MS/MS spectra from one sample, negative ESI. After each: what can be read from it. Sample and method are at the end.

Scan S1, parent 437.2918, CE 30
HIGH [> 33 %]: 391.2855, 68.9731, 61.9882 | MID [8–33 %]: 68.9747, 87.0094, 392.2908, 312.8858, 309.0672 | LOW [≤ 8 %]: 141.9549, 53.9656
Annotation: Ion formula probably C25H41O6-. Much of the strong signal is not assigned to this ion. It comes off at 171 s.

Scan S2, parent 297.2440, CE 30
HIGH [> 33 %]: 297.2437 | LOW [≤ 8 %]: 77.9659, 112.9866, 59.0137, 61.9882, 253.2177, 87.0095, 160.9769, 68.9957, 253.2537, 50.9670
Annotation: Ion formula probably C18H33O3-. It comes off at 179 s.

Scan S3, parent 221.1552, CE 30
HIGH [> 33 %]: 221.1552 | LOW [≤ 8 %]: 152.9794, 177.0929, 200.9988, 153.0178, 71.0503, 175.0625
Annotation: Ion formula probably C14H21O2-. This scan alone may not settle the call. It comes off at 179 s.

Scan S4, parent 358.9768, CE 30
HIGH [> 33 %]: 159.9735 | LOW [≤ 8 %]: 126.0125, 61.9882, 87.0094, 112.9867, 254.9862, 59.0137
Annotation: Reads as inorganic or metal-containing ion. It comes off at 165 s.

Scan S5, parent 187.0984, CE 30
HIGH [> 33 %]: 187.0983 [C9H15O4- precursor], 125.0982 [C8H13O- (CH2O3 lost)] | MID [8–33 %]: 143.0723 [C7H11O3- (C2H4O lost)], 59.0137 [C2H3O2-] | LOW [≤ 8 %]: 126.1014, 125.0618 [C7H9O2- (C2H6O2 lost)], 99.9267, 87.0094 [C3H3O3-], 143.1086 [C8H15O2- (CO2 lost)], 73.0296 [C3H5O2-], 129.0569, 169.0879, 115.9217, 57.0344, 97.0670, 119.0359, 158.9455
Annotation: Ion formula probably C9H15O4-. The call may need more than this one scan. It comes off at 181 s.

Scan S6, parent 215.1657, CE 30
HIGH [> 33 %]: 59.0137 [C2H3O2-], 215.1656 [C12H23O3- precursor], 171.1035 [C9H15O3- (C3H8 lost)] | MID [8–33 %]: 169.1605 [C11H21O- (CH2O2 lost)], 153.1294 [C10H17O- (C2H6O2 lost)], 197.1190, 87.0094 [C3H3O3-], 125.0982 [C8H13O- (C4H10O2 lost)] | LOW [≤ 8 %]: 57.0343 [C3H5O-], 153.0930 [C9H13O2- (C3H10O lost)], 113.0618 [C6H9O2-], 111.0460 [C6H7O2-], 71.0139 [C3H3O2-], 73.0296 [C3H5O2-], 111.0826 [C7H11O-], 197.0825, 127.0410, 127.0774, 97.0668, 109.0668
Annotation: Ion formula probably C12H23O3-. The spectrum may be mixed. It comes off at 168 s.

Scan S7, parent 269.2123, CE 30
HIGH [> 33 %]: 269.2122 [C16H29O3- precursor] | LOW [≤ 8 %]: 132.9804, 225.2231 [C15H29O- (CO2 lost)], 59.0137 [C2H3O2-], 72.9932 [C2HO3-], 228.9893, 248.9968, 188.9980, 73.0296 [C3H5O2-], 251.2014 [C16H27O2- (H2O lost)]
Annotation: Ion formula C16H29O3-; adduct and structure open. It comes off at 185 s.

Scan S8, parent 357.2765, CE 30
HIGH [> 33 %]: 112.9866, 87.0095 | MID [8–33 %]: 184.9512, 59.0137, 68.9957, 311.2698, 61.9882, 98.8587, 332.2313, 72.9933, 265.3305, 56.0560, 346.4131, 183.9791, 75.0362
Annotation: By mass alone: 87.0095 C3H3O3-, 72.9933 C2HO3-, 59.0137 C2H3O2-. It comes off at 178 s.

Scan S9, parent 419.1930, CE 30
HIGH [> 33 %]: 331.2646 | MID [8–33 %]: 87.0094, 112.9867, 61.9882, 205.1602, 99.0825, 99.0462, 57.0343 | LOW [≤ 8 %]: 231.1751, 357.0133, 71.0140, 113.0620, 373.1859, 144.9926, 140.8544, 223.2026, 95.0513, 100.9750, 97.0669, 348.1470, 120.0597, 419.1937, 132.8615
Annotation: By mass alone: 87.0094 C3H3O3-, 71.0140 C3H3O2-, 57.0343 C3H5O-. It comes off at 185 s.

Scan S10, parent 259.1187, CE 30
HIGH [> 33 %]: 87.0094 [C3H3O3-], 59.0137 [C2H3O2-], 259.1187 [C12H19O6- precursor] | MID [8–33 %]: 174.9995, 154.9934, 146.9394, 99.0462 [C5H7O2-], 111.0827, 57.0343 [C3H5O-], 153.0931 [C9H13O2-], 97.0668 [C6H9O-], 215.0927 [C10H15O5- (C2H4O lost)], 73.0297 [C3H5O2-] | LOW [≤ 8 %]: 102.9498, 191.9470, 71.0139 [C3H3O2-], 78.9593, 127.0413, 112.9868, 95.0511, 61.9883, 116.9296, 197.0833, 111.0460, 230.9865, 213.1141, 238.9952, 174.9569, 185.1183, 101.0255, 83.0506, 140.1098, 198.9834, 143.0722, 155.1090, 109.0670
Annotation: Ion formula probably C12H19O6-. The spectrum may be mixed. It comes off at 183 s.

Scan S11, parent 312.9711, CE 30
HIGH [> 33 %]: 159.9735 [C6H4Cl2N-] | MID [8–33 %]: 126.0126 [C6H5ClN-] | LOW [≤ 8 %]: 160.9769
Annotation: Likely Triclocarban, O=C(Nc1ccc(Cl)cc1)Nc1ccc(Cl)c(Cl)c1 or a close isomer (C13H9Cl3N2O, [M-H]-). Class: Benzene and substituted derivatives. It comes off at 165 s.
Structure candidates for C13H9Cl3N2O [M-H]-, most likely first: Triclocarban, O=C(Nc1ccc(Cl)cc1)Nc1ccc(Cl)c(Cl)c1: 32%; other: 68%

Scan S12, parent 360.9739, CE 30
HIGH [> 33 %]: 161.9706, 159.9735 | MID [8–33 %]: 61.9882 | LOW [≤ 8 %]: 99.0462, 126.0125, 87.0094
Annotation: Reads as inorganic or metal-containing ion. It comes off at 165 s.

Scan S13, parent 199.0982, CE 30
HIGH [> 33 %]: 155.1087 [C9H15O2- (CO2 lost)], 199.0982 [C10H15O4- precursor] | MID [8–33 %]: 111.0826 [C7H11O- (C3H4O3 lost)], 155.0724 [C8H11O3- (C2H4O lost)], 137.0981 [C9H13O- (CH2O3 lost)] | LOW [≤ 8 %]: 181.0879 [C10H13O3- (H2O lost)], 156.1119, 57.0343, 73.0297, 59.0137, 85.0302, 137.0616, 131.0359, 152.9765, 111.0462, 127.0409
Annotation: Ion formula probably C10H15O4-. The call may need more than this one scan. It comes off at 174 s.
Structure candidates for C10H16O4 [M-H]-, most likely first: 2-hydroxy-6-oxo-3-prop-1-en-2-ylheptanoic acid, C=C(C)C(CCC(C)=O)C(O)C(=O)O: 10%; other: 90%

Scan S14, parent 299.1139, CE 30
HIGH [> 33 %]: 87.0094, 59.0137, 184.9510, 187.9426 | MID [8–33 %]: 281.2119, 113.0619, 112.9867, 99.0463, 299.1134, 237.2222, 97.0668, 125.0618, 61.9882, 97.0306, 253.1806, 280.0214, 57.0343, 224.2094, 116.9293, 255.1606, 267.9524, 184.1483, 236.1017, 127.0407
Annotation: Ion formula probably C14H19O7-. This scan alone may not settle the call. It comes off at 171 s.

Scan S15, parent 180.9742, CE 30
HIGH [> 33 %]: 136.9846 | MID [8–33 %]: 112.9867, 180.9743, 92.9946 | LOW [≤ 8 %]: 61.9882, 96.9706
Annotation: Reads as inorganic or metal-containing ion. It comes off at 165 s.

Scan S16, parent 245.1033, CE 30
HIGH [> 33 %]: 180.9902, 87.0094 [C3H3O3-] | MID [8–33 %]: 245.1033 [C11H17O6- precursor], 183.1034 [C10H15O3- (CH2O3 lost)], 59.0137 [C2H3O2-], 69.0042, 185.0825 [C9H13O4- (C2H4O2 lost)], 204.9901, 143.0723 [C7H11O3-] | LOW [≤ 8 %]: 224.9964, 57.0344 [C3H5O-], 69.0058, 201.1142, 129.0568, 211.1345, 97.0668, 99.0462, 187.0985, 199.0987, 61.9883, 73.0297, 71.0140, 145.0515, 137.0615
Annotation: Ion formula C11H17O6-; adduct and structure open. The spectrum may be mixed. It comes off at 183 s.

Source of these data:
Sample origin: Homo sapiens
Acquired on: Thermo Q Exactive Orbitrap
Preparation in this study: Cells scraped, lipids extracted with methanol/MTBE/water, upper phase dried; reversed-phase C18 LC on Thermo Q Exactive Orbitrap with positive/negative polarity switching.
Strain: MiaPaCa-2
Material: pancreatic cancer cells
Extract: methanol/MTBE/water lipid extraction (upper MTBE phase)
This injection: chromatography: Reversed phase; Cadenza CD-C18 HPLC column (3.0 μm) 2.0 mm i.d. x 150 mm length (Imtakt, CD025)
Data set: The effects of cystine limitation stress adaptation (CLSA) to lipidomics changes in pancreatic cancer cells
